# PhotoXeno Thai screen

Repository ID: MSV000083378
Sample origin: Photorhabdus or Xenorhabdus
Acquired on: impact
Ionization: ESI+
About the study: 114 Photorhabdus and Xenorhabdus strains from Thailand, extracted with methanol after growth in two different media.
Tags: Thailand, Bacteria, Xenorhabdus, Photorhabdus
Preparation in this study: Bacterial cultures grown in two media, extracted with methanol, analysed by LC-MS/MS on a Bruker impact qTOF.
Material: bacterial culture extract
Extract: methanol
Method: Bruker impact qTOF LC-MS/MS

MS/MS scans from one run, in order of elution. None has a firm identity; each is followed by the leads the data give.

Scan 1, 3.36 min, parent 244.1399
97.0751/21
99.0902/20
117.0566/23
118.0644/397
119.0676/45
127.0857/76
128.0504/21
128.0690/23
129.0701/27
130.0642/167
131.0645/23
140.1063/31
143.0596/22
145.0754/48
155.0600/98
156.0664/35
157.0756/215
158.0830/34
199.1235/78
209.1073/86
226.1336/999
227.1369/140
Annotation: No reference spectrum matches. Ranked ion formulas (unconfirmed): C14H18N3O+ (score 0.09, explains 85%).

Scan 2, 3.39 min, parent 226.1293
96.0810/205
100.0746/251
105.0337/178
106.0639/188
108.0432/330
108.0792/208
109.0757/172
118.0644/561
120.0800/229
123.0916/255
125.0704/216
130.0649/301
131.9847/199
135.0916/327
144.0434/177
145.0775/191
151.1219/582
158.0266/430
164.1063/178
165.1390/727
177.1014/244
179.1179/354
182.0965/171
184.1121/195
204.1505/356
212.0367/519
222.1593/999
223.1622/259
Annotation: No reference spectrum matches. No formula scored well. Low-mass fragments fit 165.1390 C10H17N2+, 123.0916 C7H11N2+, 96.0810 C6H10N+.

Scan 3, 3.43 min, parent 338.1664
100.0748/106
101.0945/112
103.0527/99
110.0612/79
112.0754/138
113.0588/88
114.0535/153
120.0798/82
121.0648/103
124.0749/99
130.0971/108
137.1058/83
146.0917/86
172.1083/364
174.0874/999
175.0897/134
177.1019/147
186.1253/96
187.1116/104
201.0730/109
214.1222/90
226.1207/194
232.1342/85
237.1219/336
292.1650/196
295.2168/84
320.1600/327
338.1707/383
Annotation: Likely formula C14H25N3O5 ([M+Na]+, ion C14H25N3NaO5+). This ion alone may not settle the call. Confidence 0.80.
Peak formulas, by exact mass: 100.0748: C5H10NO+; 101.0945: C6H13O+; 110.0612: C6H8NO+; 112.0754: C6H10NO+; 113.0588: C6H9O2+; 120.0798: C8H10N+; 121.0648: C8H9O+; 124.0749: C7H10NO+; 130.0971: C5H12N3O+; 177.1019: C10H13N2O+; 187.1116: C13H15O+; 320.1600: C14H23N3NaO4+ loss of H2O; 338.1707: C14H25N3NaO5+ precursor

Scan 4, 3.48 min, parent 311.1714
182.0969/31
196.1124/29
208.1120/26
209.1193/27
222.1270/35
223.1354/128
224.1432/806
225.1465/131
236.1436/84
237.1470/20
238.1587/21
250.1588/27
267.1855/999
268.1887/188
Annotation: Best ion formula, uncertain: C19H23N2O2+. Confidence 0.62.
Peak formulas, by exact mass: 224.1432: C16H18N+ loss of C3H5NO2; 236.1436: C17H18N+ loss of C2H5NO2; 267.1855: C18H23N2+ loss of CO2

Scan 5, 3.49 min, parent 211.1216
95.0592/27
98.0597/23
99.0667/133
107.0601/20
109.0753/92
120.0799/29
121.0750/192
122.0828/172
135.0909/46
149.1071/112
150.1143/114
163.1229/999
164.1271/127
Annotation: Best ion formula, uncertain: C14H15N2+. A better scan would help confirm this.

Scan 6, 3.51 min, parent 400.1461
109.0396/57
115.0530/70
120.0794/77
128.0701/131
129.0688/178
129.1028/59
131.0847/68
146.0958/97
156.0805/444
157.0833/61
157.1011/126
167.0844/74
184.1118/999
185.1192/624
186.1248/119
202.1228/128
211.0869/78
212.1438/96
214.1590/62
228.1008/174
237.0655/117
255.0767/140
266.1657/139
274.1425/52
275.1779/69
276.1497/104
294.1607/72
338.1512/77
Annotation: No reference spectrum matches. Ranked ion formulas (unconfirmed): C20H22N3O6+ (score 0.15, explains 100%).

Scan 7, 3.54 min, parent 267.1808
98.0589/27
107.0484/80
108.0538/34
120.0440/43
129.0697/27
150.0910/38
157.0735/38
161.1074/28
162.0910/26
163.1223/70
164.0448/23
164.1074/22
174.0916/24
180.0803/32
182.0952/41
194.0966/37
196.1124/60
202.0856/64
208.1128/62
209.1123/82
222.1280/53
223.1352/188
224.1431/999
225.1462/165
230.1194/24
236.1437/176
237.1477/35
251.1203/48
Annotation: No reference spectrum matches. Ranked ion formulas (unconfirmed): C18H23N2+ (score 0.24, explains 65%).

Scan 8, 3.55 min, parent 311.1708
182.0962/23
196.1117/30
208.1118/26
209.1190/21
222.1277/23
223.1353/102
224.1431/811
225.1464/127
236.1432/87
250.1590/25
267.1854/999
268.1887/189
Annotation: Best ion formula, uncertain: C19H23N2O2+. Confidence 0.62.
Peak formulas, by exact mass: 224.1431: C16H18N+ loss of C3H5NO2; 236.1432: C17H18N+ loss of C2H5NO2; 267.1854: C18H23N2+ loss of CO2

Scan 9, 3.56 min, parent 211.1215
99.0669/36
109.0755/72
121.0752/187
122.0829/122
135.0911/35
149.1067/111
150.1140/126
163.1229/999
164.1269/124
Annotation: Best ion formula, uncertain: C14H15N2+. A better scan would help confirm this.

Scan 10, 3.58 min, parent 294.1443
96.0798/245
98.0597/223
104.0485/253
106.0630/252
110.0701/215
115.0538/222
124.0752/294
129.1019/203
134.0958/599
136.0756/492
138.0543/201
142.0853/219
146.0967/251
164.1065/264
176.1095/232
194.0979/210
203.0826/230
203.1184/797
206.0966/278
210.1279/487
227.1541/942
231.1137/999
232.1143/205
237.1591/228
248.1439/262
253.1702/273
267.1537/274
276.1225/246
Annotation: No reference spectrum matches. No formula scored well. Precursor loses C3H9NO2 to 203.0826.

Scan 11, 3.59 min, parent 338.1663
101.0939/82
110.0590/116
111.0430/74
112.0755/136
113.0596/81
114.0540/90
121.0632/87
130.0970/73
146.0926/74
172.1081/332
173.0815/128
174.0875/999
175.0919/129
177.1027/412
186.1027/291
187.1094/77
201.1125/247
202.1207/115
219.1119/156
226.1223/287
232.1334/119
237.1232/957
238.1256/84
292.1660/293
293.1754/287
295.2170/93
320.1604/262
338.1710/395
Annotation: Likely formula C14H25N3O5 ([M+Na]+, ion C14H25N3NaO5+). This ion alone may not settle the call. Confidence 0.86.
Peak formulas, by exact mass: 110.0590: C6H8NO+; 111.0430: C6H7O2+; 112.0755: C6H10NO+; 113.0596: C6H9O2+; 114.0540: C5H8NO2+; 130.0970: C5H12N3O+; 173.0815: C8H13O4+; 177.1027: C10H13N2O+; 186.1027: C11H12N3+; 201.1125: C10H17O4+; 219.1119: C12H15N2O2+; 237.1232: C12H17N2O3+

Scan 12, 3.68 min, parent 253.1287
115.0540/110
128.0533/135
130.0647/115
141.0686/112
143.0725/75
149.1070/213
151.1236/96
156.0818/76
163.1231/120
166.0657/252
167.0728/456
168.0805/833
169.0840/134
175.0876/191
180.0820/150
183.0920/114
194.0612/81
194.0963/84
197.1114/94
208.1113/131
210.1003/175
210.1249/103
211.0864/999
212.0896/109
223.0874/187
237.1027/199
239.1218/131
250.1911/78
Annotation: Best ion formula, uncertain: C16H17N2O+. Confidence 0.61.
Peak formulas, by exact mass: 115.0540: C9H7+; 130.0647: C9H8N+; 141.0686: C11H9+; 149.1070: C9H13N2+; 166.0657: C12H8N+ loss of C4H9NO; 168.0805: C12H10N+ loss of C4H7NO; 175.0876: C10H11N2O+ loss of C6H6; 183.0920: C12H11N2+ loss of C4H6O; 194.0612: C13H8NO+ loss of C3H9N; 194.0963: C14H12N+ loss of C2H5NO; 208.1113: C15H14N+ loss of CH3NO; 210.1249: C15H16N+ loss of HNCO; 211.0864: C13H11N2O+ loss of C3H6; 223.0874: C14H11N2O+ loss of C2H6; 237.1027: C15H13N2O+ loss of CH4

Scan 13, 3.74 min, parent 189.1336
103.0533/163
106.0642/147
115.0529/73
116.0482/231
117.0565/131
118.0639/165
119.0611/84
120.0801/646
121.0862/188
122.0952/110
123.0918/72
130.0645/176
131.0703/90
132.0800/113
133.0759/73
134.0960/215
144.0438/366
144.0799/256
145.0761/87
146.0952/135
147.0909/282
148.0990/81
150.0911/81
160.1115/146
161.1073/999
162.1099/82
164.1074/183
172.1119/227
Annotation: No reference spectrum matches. No formula scored well.

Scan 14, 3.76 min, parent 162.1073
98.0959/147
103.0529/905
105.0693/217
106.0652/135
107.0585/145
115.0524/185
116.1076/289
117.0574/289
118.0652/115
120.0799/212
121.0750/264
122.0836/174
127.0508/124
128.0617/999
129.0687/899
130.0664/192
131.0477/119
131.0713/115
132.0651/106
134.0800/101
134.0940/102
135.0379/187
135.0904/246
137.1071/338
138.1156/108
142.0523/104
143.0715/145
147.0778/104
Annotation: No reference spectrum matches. No formula scored well. Low-mass fragments fit 98.0959 C6H12N+.

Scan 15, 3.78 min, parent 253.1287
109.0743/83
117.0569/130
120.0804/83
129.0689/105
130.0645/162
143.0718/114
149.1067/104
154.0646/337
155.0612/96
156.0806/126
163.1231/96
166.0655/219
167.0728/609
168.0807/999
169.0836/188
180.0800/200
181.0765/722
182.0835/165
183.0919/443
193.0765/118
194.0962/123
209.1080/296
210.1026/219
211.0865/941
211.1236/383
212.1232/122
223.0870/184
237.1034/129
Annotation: Best ion formula, uncertain: C16H17N2O+. Confidence 0.61.
Peak formulas, by exact mass: 109.0743: C6H9N2+; 120.0804: C8H10N+; 130.0645: C9H8N+; 149.1067: C9H13N2+; 154.0646: C11H8N+ loss of C5H9NO; 155.0612: C10H7N2+ loss of C6H10O; 156.0806: C11H10N+ loss of C5H7NO; 166.0655: C12H8N+ loss of C4H9NO; 168.0807: C12H10N+ loss of C4H7NO; 180.0800: C13H10N+ loss of C3H7NO; 181.0765: C12H9N2+ loss of C4H8O; 183.0919: C12H11N2+ loss of C4H6O; 193.0765: C13H9N2+ loss of C3H8O; 194.0962: C14H12N+ loss of C2H5NO; 209.1080: C14H13N2+ loss of C2H4O; 211.0865: C13H11N2O+ loss of C3H6; 211.1236: C14H15N2+ loss of C2H2O; 223.0870: C14H11N2O+ loss of C2H6; 237.1034: C15H13N2O+ loss of CH4

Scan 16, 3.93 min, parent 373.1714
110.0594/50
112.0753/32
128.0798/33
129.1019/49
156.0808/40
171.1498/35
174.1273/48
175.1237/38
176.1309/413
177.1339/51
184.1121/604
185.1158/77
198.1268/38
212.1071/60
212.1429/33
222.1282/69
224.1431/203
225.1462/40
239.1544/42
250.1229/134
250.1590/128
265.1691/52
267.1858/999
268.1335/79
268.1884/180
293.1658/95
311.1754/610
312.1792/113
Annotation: Likely calcium adduct ion: CaC17H33O4S+. Confidence 0.59.

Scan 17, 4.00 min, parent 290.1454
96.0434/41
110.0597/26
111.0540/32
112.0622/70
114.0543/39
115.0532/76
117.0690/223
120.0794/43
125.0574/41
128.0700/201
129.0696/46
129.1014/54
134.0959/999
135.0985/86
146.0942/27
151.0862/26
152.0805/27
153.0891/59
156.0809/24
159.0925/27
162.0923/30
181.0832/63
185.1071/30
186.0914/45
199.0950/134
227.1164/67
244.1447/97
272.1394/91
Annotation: Best ion formula, uncertain: C15H20N3O3+. Confidence 0.63.
Peak formulas, by exact mass: 96.0434: C5H6NO+; 115.0532: C9H7+; 117.0690: C9H9+; 120.0794: C8H10N+; 128.0700: C6H10NO2+; 129.1014: C6H13N2O+; 134.0959: C9H12N+; 153.0891: C9H13O2+; 186.0914: C12H12NO+; 227.1164: C14H15N2O+ loss of CH5NO2; 244.1447: C14H18N3O+ loss of CH2O2; 272.1394: C15H18N3O2+ loss of H2O

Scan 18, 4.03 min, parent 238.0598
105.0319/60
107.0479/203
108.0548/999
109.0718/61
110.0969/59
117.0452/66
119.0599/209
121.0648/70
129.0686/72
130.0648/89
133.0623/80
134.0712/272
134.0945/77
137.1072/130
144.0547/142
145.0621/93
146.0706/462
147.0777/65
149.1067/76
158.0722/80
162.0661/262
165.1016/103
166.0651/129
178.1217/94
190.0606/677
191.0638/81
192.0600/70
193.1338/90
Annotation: Likely formula C10H11N3O2S ([M+H]+, ion C10H12N3O2S+). Confidence 0.76.
Peak formulas, by exact mass: 105.0319: C7H5O+; 107.0479: C7H7O+; 108.0548: C5H6N3+; 110.0969: C7H12N+; 117.0452: C7H5N2+; 119.0599: C7H7N2+; 121.0648: C8H9O+; 130.0648: C9H8N+; 134.0712: C7H8N3+; 134.0945: C9H12N+; 144.0547: C8H6N3+ loss of C2H6O2S; 146.0706: C8H8N3+ loss of C2H4O2S; 162.0661: C8H8N3O+ loss of C2H4OS; 190.0606: C9H8N3O2+ loss of CH4S; 192.0600: C9H10N3S+ loss of CH2O2

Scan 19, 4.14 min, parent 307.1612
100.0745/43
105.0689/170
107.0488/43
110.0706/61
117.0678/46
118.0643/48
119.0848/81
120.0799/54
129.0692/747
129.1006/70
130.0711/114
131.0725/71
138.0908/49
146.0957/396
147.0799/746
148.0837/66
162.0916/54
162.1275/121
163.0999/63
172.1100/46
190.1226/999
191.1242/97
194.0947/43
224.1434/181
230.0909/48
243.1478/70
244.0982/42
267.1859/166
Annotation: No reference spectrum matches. Ranked ion formulas (unconfirmed): C16H23N2O4+ (score 0.11, explains 91%).
